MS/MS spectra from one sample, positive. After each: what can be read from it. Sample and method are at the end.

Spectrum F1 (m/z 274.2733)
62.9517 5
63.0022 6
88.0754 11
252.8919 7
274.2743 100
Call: The ion is C16H36NO2+. RT 6.2 min.

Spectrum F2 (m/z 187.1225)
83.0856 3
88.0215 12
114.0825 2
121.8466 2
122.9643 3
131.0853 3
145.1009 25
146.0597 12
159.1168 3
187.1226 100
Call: Likely formula C12H14N2 ([M+H]+, ion C12H15N2+). A better scan would help confirm this. RT 6.2 min.
Peak assignments: 83.0856 = C6H11+; 131.0853 = C10H11+ loss of C2H4N2; 145.1009 = C11H13+ loss of CH2N2; 187.1226 = C12H15N2+ precursor

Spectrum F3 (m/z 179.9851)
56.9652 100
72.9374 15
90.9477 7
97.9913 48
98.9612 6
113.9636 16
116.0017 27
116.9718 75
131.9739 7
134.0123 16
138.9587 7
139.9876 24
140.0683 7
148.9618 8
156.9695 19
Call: Likely inorganic or metal-containing ion. RT 6.3 min.

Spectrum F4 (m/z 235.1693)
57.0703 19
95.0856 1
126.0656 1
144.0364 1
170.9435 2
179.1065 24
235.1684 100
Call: [M+H]+ of C15H22O2, probably 3,5-Ditert-butyl-4-hydroxybenzaldehyde, CC(C)(C)c1cc(C=O)cc(C(C)(C)C)c1O. RT 6.3 min.
Peak assignments: 57.0703 = C4H9+; 95.0856 = C7H11+; 179.1065 = C11H15O2+ loss of C4H8; 235.1684 = C15H23O2+ precursor
Chance of each structure for C15H22O2 [M+H]+: 3,5-Ditert-butyl-4-hydroxybenzaldehyde, CC(C)(C)c1cc(C=O)cc(C(C)(C)C)c1O 88%; 3,5-Di-tert-butylsalicylaldehyde, CC(C)(C)c1cc(C=O)c(O)c(C(C)(C)C)c1 6%; something else 6%

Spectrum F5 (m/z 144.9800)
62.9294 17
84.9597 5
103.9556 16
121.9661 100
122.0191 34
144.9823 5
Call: Likely inorganic or metal-containing ion. RT 6.3 min.

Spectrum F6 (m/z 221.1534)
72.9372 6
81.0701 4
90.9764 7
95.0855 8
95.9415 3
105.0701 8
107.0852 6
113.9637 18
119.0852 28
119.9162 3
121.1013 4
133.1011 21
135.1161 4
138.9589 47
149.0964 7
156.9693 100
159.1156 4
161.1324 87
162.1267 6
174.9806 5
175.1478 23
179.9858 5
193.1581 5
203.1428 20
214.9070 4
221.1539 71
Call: Likely formula C14H20O2 ([M+H]+, ion C14H21O2+). RT 6.3 min.
Peak assignments: 81.0701 = C6H9+; 95.0855 = C7H11+; 105.0701 = C8H9+; 107.0852 = C8H11+; 119.0852 = C9H11+; 121.1013 = C9H13+; 133.1011 = C10H13+ loss of C4H8O2; 135.1161 = C10H15+ loss of C4H6O2; 149.0964 = C10H13O+ loss of C4H8O; 161.1324 = C12H17+ loss of C2H4O2; 175.1478 = C13H19+ loss of CH2O2; 193.1581 = C13H21O+ loss of CO; 203.1428 = C14H19O+ loss of H2O; 221.1539 = C14H21O2+ precursor

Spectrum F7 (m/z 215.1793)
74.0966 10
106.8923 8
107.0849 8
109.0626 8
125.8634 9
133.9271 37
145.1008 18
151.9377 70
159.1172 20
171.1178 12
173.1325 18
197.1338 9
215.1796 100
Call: The ion is C16H23+. A better scan would help confirm this. RT 6.4 min.

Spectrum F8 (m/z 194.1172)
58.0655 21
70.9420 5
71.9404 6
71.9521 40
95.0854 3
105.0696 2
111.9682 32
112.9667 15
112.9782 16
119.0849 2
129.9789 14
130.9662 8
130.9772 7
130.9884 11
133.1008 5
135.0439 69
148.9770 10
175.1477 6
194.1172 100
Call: Likely formula C11H16NO2 ([M]+, ion C11H16NO2+). RT 6.4 min.

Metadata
Organism: Rattus
Instrument: Q Exactive
Preparation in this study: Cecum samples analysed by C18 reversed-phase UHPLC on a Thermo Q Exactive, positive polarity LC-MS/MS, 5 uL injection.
Material: cecum
Method: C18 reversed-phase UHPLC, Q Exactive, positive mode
Title: SEED - Rat Cecum
